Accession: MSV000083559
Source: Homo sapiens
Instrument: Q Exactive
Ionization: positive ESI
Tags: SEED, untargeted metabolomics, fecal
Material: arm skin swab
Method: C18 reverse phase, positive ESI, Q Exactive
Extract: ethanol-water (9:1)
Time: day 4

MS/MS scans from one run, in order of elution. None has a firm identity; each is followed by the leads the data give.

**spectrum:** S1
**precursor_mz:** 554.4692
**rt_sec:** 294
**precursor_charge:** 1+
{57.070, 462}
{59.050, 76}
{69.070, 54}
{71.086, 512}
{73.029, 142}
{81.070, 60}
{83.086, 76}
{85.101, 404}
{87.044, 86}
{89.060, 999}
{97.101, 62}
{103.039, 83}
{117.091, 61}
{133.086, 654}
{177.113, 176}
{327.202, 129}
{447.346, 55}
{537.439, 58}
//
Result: Small ions: 103.039 C4H7O3+, 97.101 C7H13+, 89.060 C4H9O2+, 87.044 C4H7O2+, 85.101 C6H13+, 83.086 C6H11+, 81.070 C6H9+, 73.029 C3H5O2+, 71.086 C5H11+, 69.070 C5H9+, 59.050 C3H7O+, 57.070 C4H9+. Often a marker: 89.060 (polyethylene glycol unit); isomers are possible. No confident formula. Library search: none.

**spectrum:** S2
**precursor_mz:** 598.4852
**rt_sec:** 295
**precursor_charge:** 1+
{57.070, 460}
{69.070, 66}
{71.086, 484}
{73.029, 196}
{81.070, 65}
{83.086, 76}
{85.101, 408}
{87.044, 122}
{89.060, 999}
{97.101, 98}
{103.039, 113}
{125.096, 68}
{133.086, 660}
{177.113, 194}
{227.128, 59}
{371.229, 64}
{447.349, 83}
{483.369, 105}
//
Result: Small ions: 133.086 C6H13O3+, 103.039 C4H7O3+, 97.101 C7H13+, 89.060 C4H9O2+, 87.044 C4H7O2+, 85.101 C6H13+, 83.086 C6H11+, 81.070 C6H9+, 73.029 C3H5O2+, 71.086 C5H11+, 69.070 C5H9+, 57.070 C4H9+. Often a marker: 133.086 (polyethylene glycol unit), 89.060 (polyethylene glycol unit); isomers are possible. No confident formula. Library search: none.

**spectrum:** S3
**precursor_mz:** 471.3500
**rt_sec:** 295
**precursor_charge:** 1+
{57.070, 454} "C4H9+"
{67.055, 327} "C5H7+"
{69.070, 719} "C5H9+"
{71.086, 316} "C5H11+"
{81.070, 677} "C6H9+"
{83.086, 474} "C6H11+"
{93.070, 310} "C7H9+"
{95.086, 999} "C7H11+"
{97.065, 773} "C6H9O+"
{97.101, 386} "C7H13+"
{107.086, 331} "C8H11+"
{109.101, 678} "C8H13+"
{121.102, 490}
{123.117, 341} "C9H15+"
{125.060, 856} "C7H9O2+"
{135.118, 304} "C10H15+"
{143.071, 614} "C7H11O3+"
{453.336, 384} "C30H45O3+"
//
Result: C30H47O4+; most likely C30H46O4 as [M+H]+. No structure assigned. A better scan would help confirm this. Estimated probability 0.78.
Chance of each structure for C30H46O4 [M+H]+: 7-Oxo-ganoderic acid Z, CC(=CCCC(C)C1CCC2(C)C3=C(CCC12C)C1(C)CCC(O)C(C)(C)C1CC3=O)C(=O)O, p=11%; not listed, p=89%

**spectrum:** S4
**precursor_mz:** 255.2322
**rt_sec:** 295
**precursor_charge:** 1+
{57.070, 367} "C4H9+"
{69.070, 374} "C5H9+"
{71.086, 341} "C5H11+"
{81.070, 301} "C6H9+"
{83.086, 398} "C6H11+"
{85.101, 193} "C6H13+"
{87.044, 602} "C4H7O2+"
{93.070, 165} "C7H9+"
{95.086, 258} "C7H11+"
{97.101, 294} "C7H13+"
{107.086, 167} "C8H11+"
{121.102, 220}
{135.117, 261} "C10H15+"
{149.133, 194}
{163.148, 177}
{172.097, 999}
{219.211, 295} "C16H27+"
{237.222, 157} "C16H29O+"
//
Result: The ion is C16H31O2+. Estimated probability 1.00.

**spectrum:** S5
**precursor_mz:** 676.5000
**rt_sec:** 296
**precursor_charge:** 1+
{57.070, 332} "C4H9+"
{59.050, 68} "C3H7O+"
{71.086, 253} "C5H11+"
{82.945, 72}
{85.101, 170} "C6H13+"
{87.044, 176} "C4H7O2+"
{89.060, 999}
{95.086, 56} "C7H11+"
{121.065, 166} "C8H9O+"
{131.071, 62} "C6H11O3+"
{133.086, 597}
{147.081, 81} "C10H11O+"
{165.092, 100} "C10H13O2+"
{177.113, 159}
{209.117, 71} "C12H17O3+"
{289.253, 133} "C20H33O+"
{333.279, 174} "C22H37O2+"
{447.348, 69}
//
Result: Tentatively CCCCCCCCCCCCc1ccc(OCCOCCOCCOCCOCCOCCOCCOCCOCCO)cc1 or a related isomer (C36H66O10, [M+NH4]+). Estimated probability 0.53.
Chance of each structure for C36H66O10 [M+NH4]+: CCCCCCCCCCCCc1ccc(OCCOCCOCCOCCOCCOCCOCCOCCOCCO)cc1, p=31%; not listed, p=69%

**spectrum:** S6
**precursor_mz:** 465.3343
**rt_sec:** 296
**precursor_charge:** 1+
{57.070, 547} "C4H9+"
{71.086, 638} "C5H11+"
{73.029, 91} "C3H5O2+"
{83.086, 58} "C6H11+"
{85.101, 488} "C6H13+"
{89.060, 976}
{95.086, 55} "C7H11+"
{97.102, 51} "C7H13+"
{103.039, 82} "C4H7O3+"
{103.076, 50} "C5H11O2+"
{133.086, 658}
{151.097, 57}
{177.112, 124}
{239.149, 430}
{265.178, 54} "C14H26NaO3+"
{447.351, 70}
{449.386, 226}
{465.332, 999} "C29H46NaO3+ (precursor)"
//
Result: Best ion formula, uncertain: C29H46NaO3+. This ion alone may not settle the call. Estimated probability 0.78.

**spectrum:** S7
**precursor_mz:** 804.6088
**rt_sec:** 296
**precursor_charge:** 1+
{57.070, 230} "C4H9+"
{69.070, 37}
{71.086, 242} "C5H11+"
{73.065, 92} "C4H9O+"
{83.086, 46} "C6H11+"
{85.101, 158} "C6H13+"
{87.044, 124} "C4H7O2+"
{89.060, 999} "C4H9O2+"
{90.063, 29}
{97.101, 52} "C7H13+"
{111.117, 27}
{117.091, 91} "C6H13O2+"
{131.071, 37}
{133.086, 460} "C6H13O3+"
{177.113, 131} "C8H17O4+"
{221.139, 21}
{285.280, 25}
{447.347, 39}
//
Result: Tentatively CCCCCCCCCCCCCCOCCOCCOCCOCCOCCOCCOCCOCCOCCOCCOCCOCCOCCO or a related isomer (C40H82O14, [M+NH4]+). Estimated probability 0.52.
Chance of each structure for C40H82O14 [M+NH4]+: CCCCCCCCCCCCCCOCCOCCOCCOCCOCCOCCOCCOCCOCCOCCOCCOCCOCCO, p=52%; not listed, p=48%

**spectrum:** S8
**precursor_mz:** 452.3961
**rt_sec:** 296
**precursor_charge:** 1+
{57.070, 280} "C4H9+"
{69.070, 47} "C5H9+"
{71.086, 311} "C5H11+"
{83.086, 39}
{85.101, 205} "C6H13+"
{89.060, 999}
{90.063, 39}
{97.101, 37}
{133.086, 588}
{134.090, 36}
{151.097, 49} "C6H15O4+"
{177.113, 100}
{195.123, 33}
{239.149, 341} "C10H23O6+"
{240.153, 35}
{435.369, 133} "C24H51O6+"
{436.372, 40}
{447.347, 36}
//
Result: Tentatively CCCCCCCCCCCCCCOCCOCCOCCOCCOCCO or a related isomer (C24H50O6, [M+NH4]+). Estimated probability 0.55.
Chance of each structure for C24H50O6 [M+NH4]+: CCCCCCCCCCCCCCOCCOCCOCCOCCOCCO, p=55%; not listed, p=45%

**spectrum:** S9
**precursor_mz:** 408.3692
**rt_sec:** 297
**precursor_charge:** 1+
{57.070, 308} "C4H9+"
{69.070, 24}
{71.086, 351} "C5H11+"
{81.070, 21}
{83.086, 22}
{85.101, 233} "C6H13+"
{89.060, 999}
{90.063, 36}
{99.117, 22}
{107.070, 81} "C4H11O3+"
{133.086, 472}
{134.090, 26}
{151.097, 75} "C6H15O4+"
{177.113, 104}
{195.123, 620} "C8H19O5+"
{196.126, 53}
{391.343, 223} "C22H47O5+"
{392.346, 63}
//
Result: Tentatively 2-[2-[2-(2-tetradecoxyethoxy)ethoxy]ethoxy]ethanol, CCCCCCCCCCCCCCOCCOCCOCCOCCO or a related isomer (C22H46O5, [M+NH4]+). Class: Organooxygen compounds. Estimated probability 0.69.
Chance of each structure for C22H46O5 [M+NH4]+: 2-[2-[2-(2-tetradecoxyethoxy)ethoxy]ethoxy]ethanol, CCCCCCCCCCCCCCOCCOCCOCCOCCO, p=69%; not listed, p=31%

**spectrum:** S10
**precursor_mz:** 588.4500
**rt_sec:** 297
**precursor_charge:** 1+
{57.070, 382} "C4H9+"
{71.086, 280} "C5H11+"
{85.101, 208} "C6H13+"
{87.044, 113} "C4H7O2+"
{89.060, 999}
{93.070, 54} "C7H9+"
{121.065, 377} "C8H9O+"
{133.086, 620}
{135.081, 51} "C9H11O+"
{147.081, 80} "C10H11O+"
{165.091, 224} "C10H13O2+"
{177.113, 170}
{209.118, 107} "C12H17O3+"
{289.253, 183} "C20H33O+"
{317.173, 65}
{333.279, 187}
{403.234, 133} "C20H35O8+"
{571.423, 62} "C32H59O8+"
//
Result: Tentatively CCCCCCCCCCCCc1ccc(OCCOCCOCCOCCOCCOCCOCCO)cc1 or a related isomer (C32H58O8, [M+NH4]+). Estimated probability 0.52.
Chance of each structure for C32H58O8 [M+NH4]+: CCCCCCCCCCCCc1ccc(OCCOCCOCCOCCOCCOCCOCCO)cc1, p=9%; CCCCCCCCCCC(C)c1ccc(OCCOCCOCCOCCOCCOCCOCCO)cc1 (in silico), p=3%; not listed, p=88%

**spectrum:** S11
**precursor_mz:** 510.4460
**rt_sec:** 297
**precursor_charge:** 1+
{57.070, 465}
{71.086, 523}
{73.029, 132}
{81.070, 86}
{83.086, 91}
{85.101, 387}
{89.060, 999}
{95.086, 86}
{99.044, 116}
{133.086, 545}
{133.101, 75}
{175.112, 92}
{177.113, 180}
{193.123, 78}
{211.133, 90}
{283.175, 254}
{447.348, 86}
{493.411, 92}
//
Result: Small ions: 133.101 C10H13+, 133.086 C6H13O3+, 95.086 C7H11+, 89.060 C4H9O2+, 85.101 C6H13+, 83.086 C6H11+, 81.070 C6H9+, 73.029 C3H5O2+, 71.086 C5H11+, 57.070 C4H9+. Often a marker: 133.086 (polyethylene glycol unit), 89.060 (polyethylene glycol unit); isomers are possible. No confident formula. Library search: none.

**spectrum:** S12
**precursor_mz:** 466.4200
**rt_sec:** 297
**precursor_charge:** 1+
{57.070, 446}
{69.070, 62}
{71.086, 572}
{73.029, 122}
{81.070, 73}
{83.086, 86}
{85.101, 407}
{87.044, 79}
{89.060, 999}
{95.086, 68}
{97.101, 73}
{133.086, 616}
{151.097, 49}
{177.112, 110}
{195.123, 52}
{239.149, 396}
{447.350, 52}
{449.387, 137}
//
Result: Small ions: 97.101 C7H13+, 95.086 C7H11+, 89.060 C4H9O2+, 87.044 C4H7O2+, 85.101 C6H13+, 83.086 C6H11+, 81.070 C6H9+, 73.029 C3H5O2+, 71.086 C5H11+, 69.070 C5H9+, 57.070 C4H9+. Often a marker: 89.060 (polyethylene glycol unit); isomers are possible. No confident formula. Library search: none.

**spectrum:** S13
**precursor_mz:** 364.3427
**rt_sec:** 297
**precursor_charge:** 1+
{57.070, 339} "C4H9+"
{69.070, 22}
{71.086, 364} "C5H11+"
{73.029, 31}
{85.101, 239} "C6H13+"
{89.060, 999}
{90.063, 43}
{90.977, 46}
{99.117, 22}
{107.071, 67} "C4H11O3+"
{133.086, 219}
{151.097, 898} "C6H15O4+"
{152.100, 58}
{158.964, 20}
{347.318, 97} "C20H43O4+"
{348.320, 29}
//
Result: Tentatively 2-[2-(2-tetradecoxyethoxy)ethoxy]ethanol, CCCCCCCCCCCCCCOCCOCCOCCO or a related isomer (C20H42O4, [M+NH4]+). Class: Organooxygen compounds. Estimated probability 0.63.
Chance of each structure for C20H42O4 [M+NH4]+: 2-[2-(2-tetradecoxyethoxy)ethoxy]ethanol, CCCCCCCCCCCCCCOCCOCCOCCO, p=63%; not listed, p=37%

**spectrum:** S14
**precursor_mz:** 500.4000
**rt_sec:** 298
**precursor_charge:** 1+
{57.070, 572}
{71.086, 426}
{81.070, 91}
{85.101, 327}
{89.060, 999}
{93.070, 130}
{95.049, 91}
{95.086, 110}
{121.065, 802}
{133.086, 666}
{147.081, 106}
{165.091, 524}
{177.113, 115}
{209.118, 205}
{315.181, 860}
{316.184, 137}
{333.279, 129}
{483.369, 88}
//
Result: Small ions: 133.086 C6H13O3+, 95.086 C7H11+, 93.070 C7H9+, 89.060 C4H9O2+, 85.101 C6H13+, 81.070 C6H9+, 71.086 C5H11+, 57.070 C4H9+. Often a marker: 133.086 (polyethylene glycol unit), 89.060 (polyethylene glycol unit); isomers are possible. No confident formula. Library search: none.

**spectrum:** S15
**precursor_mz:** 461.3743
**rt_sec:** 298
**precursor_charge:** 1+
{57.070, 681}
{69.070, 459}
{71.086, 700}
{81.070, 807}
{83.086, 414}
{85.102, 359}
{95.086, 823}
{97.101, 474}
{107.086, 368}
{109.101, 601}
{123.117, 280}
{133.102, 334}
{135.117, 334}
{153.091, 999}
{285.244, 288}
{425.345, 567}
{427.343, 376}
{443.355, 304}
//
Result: Candidate ion formulas, none certain: C28H49N2O3+ (score 0.61, explains 90%). Top candidate: [M+H]+ of C28H48N2O3. Under C28H49N2O3+: fragment formulas: 285.244 C17H33O3+, 153.091 C9H13O2+, 135.117 C10H15+, 133.102 C10H13+, 123.117 C9H15+, 109.101 C8H13+, 107.086 C8H11+, 97.101 C7H13+, 95.086 C7H11+, 85.102 C6H13+, 83.086 C6H11+, 81.070 C6H9+, 71.086 C5H11+, 69.070 C5H9+, 57.070 C4H9+. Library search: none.

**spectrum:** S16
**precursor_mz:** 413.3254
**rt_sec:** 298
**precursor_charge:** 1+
{57.070, 169} "C4H9+"
{67.055, 52} "C5H7+"
{69.070, 63} "C5H9+"
{71.086, 155} "C5H11+"
{81.070, 93} "C6H9+"
{83.086, 49} "C6H11+"
{85.101, 110} "C6H13+"
{89.060, 90}
{93.070, 50} "C7H9+"
{95.086, 85} "C7H11+"
{97.101, 50} "C7H13+"
{107.086, 46} "C8H11+"
{109.101, 64} "C8H13+"
{121.065, 173} "C8H9O+"
{133.086, 50}
{165.092, 148} "C10H13O2+"
{227.128, 266} "C12H19O4+"
{413.326, 999} "C24H45O5+ (precursor)"
//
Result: Best ion formula, uncertain: C24H45O5+. This ion alone may not settle the call. Estimated probability 0.63.

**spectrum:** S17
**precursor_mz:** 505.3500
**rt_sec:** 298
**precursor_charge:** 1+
{57.070, 37} "C4H9+"
{59.050, 59} "C3H7O+"
{71.086, 44} "C5H11+"
{81.070, 38} "C6H9+"
{87.044, 37} "C4H7O2+"
{93.070, 22} "C7H9+"
{95.086, 44} "C7H11+"
{97.065, 21} "C6H9O+"
{101.060, 110} "C5H9O2+"
{107.086, 24} "C8H11+"
{109.102, 30} "C8H13+"
{115.076, 27} "C6H11O2+"
{121.101, 25}
{127.037, 30}
{199.095, 25}
{447.350, 24} "C28H47O4+"
{465.335, 59}
{505.352, 999} "C30H49O6+ (precursor)"
//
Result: Best ion formula, uncertain: C30H49O6+. A better scan would help confirm this. Estimated probability 0.53.

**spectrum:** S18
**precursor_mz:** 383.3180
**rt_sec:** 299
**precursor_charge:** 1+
{57.070, 102} "C4H9+"
{67.055, 71} "C5H7+"
{69.070, 111} "C5H9+"
{71.086, 89} "C5H11+"
{81.070, 179} "C6H9+"
{83.050, 43} "C5H7O+"
{83.086, 120} "C6H11+"
{87.044, 44} "C4H7O2+"
{93.070, 91} "C7H9+"
{95.086, 211} "C7H11+"
{97.101, 104} "C7H13+"
{107.086, 89} "C8H11+"
{109.101, 124} "C8H13+"
{111.117, 89} "C8H15+"
{121.102, 105}
{135.117, 118} "C10H15+"
{343.224, 95}
{383.315, 999} "C23H43O4+ (precursor)"
//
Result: Best ion formula, uncertain: C23H43O4+. Estimated probability 0.72.

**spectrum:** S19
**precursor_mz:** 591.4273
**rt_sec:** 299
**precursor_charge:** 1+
{69.070, 20}
{71.086, 22}
{81.070, 172} "C6H9+"
{85.029, 27}
{95.086, 38}
{107.049, 33}
{109.102, 21}
{157.102, 35}
{411.363, 999} "C29H47O+"
{412.367, 328}
{429.374, 54} "C29H49O2+"
//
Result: Tentatively CCC(CCC(C)C1CCC2C3C(=O)C=C4CC(OC5OC(CO)C(O)C(O)C5O)CCC4(C)C3CCC12C)C(C)C or a related isomer (C35H58O7, [M+H]+). Estimated probability 0.67.
Chance of each structure for C35H58O7 [M+H]+: CCC(CCC(C)C1CCC2C3C(=O)C=C4CC(OC5OC(CO)C(O)C(O)C5O)CCC4(C)C3CCC12C)C(C)C, p=67%; not listed, p=33%

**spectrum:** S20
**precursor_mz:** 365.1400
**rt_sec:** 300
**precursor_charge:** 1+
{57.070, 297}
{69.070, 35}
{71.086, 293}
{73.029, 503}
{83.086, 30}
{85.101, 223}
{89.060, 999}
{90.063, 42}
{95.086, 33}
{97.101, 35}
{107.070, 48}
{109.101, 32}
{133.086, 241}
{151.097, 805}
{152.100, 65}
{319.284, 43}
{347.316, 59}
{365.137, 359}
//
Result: Small ions: 133.086 C6H13O3+, 89.060 C4H9O2+, 85.101 C6H13+, 73.029 C3H5O2+, 71.086 C5H11+, 57.070 C4H9+. Often a marker: 133.086 (polyethylene glycol unit), 89.060 (polyethylene glycol unit); isomers are possible. Candidate ion formulas, none certain: C22H21O5+ (score 0.28, explains 85%). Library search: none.

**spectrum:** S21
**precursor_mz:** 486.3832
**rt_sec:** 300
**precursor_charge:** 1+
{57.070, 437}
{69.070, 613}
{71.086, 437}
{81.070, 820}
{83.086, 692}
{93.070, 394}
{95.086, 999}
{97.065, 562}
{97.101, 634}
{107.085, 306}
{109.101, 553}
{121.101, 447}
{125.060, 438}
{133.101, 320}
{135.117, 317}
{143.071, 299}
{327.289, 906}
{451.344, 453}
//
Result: Small ions: 135.117 C10H15+, 133.101 C10H13+, 109.101 C8H13+, 107.085 C8H11+, 97.101 C7H13+, 97.065 C6H9O+, 95.086 C7H11+, 93.070 C7H9+, 83.086 C6H11+, 81.070 C6H9+, 71.086 C5H11+, 69.070 C5H9+, 57.070 C4H9+. No confident formula. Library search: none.

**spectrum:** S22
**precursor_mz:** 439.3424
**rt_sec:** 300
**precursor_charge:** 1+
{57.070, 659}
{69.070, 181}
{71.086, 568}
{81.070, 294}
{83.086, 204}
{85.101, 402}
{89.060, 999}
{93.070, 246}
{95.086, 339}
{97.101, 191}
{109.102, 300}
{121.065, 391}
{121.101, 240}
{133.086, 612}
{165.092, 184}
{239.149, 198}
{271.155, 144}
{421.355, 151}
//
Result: Small ions: 133.086 C6H13O3+, 121.065 C8H9O+, 109.102 C8H13+, 97.101 C7H13+, 95.086 C7H11+, 93.070 C7H9+, 89.060 C4H9O2+, 85.101 C6H13+, 83.086 C6H11+, 81.070 C6H9+, 71.086 C5H11+, 69.070 C5H9+, 57.070 C4H9+. Often a marker: 133.086 (polyethylene glycol unit), 89.060 (polyethylene glycol unit); isomers are possible. No confident formula. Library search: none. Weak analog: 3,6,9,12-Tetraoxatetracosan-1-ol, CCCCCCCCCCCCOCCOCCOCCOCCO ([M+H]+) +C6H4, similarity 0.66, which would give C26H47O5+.

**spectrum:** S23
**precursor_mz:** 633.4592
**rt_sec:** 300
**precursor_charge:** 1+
{57.071, 140} "C4H9+"
{69.070, 39} "C5H9+"
{71.086, 117} "C5H11+"
{85.101, 78} "C6H13+"
{87.044, 59} "C4H7O2+"
{89.060, 363} "C4H9O2+"
{95.086, 58} "C7H11+"
{107.086, 44} "C8H11+"
{109.102, 39} "C8H13+"
{121.065, 71} "C8H9O+"
{133.086, 199} "C6H13O3+"
{149.097, 22} "C10H13O+"
{163.076, 38} "C10H11O2+"
{165.091, 41} "C10H13O2+"
{177.113, 56} "C8H17O4+"
{333.169, 55}
{333.281, 44} "C22H37O2+"
{633.457, 999} "C32H66NaO10+ (precursor)"
//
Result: C32H66NaO10+; most likely C32H66O10 as [M+Na]+. No structure assigned. This ion alone may not settle the call. Estimated probability 0.76.

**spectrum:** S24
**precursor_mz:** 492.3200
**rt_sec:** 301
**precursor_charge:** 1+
{57.070, 140} "C4H9+"
{69.070, 42} "C5H9+"
{71.013, 157} "C3H3O2+"
{71.086, 76} "C5H11+"
{81.070, 64} "C6H9+"
{87.044, 55} "C4H7O2+"
{89.024, 999} "C3H5O3+"
{89.060, 91} "C4H9O2+"
{95.086, 57} "C7H11+"
{107.086, 54} "C8H11+"
{109.101, 52} "C8H13+"
{121.102, 43}
{127.076, 46} "C7H11O2+"
{145.086, 423} "C7H13O3+"
{201.148, 50} "C11H21O3+"
{317.161, 49} "C15H25O7+"
{375.251, 46} "C23H35O4+"
{450.307, 107} "C22H44NO8+"
//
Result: Best ion formula, uncertain: C24H46NO9+. A better scan would help confirm this. Estimated probability 0.58.

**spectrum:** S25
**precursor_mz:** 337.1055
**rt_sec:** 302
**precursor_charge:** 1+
{57.070, 119} "C4H9+"
{67.055, 45} "C5H7+"
{69.070, 88} "C5H9+"
{71.086, 67} "C5H11+"
{81.070, 89} "C6H9+"
{83.086, 93} "C6H11+"
{85.101, 49} "C6H13+"
{93.070, 45} "C7H9+"
{95.085, 132} "C7H11+"
{97.101, 93} "C7H13+"
{109.101, 69} "C8H13+"
{111.117, 64}
{123.117, 52}
{135.117, 40} "C10H15+"
{147.117, 43} "C11H15+"
{161.133, 43}
{319.299, 38}
{337.105, 999} "C18H18NaO5+ (precursor)"
//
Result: C18H18NaO5+; most likely C18H18O5 as [M+Na]+. No structure assigned. Estimated probability 0.81.
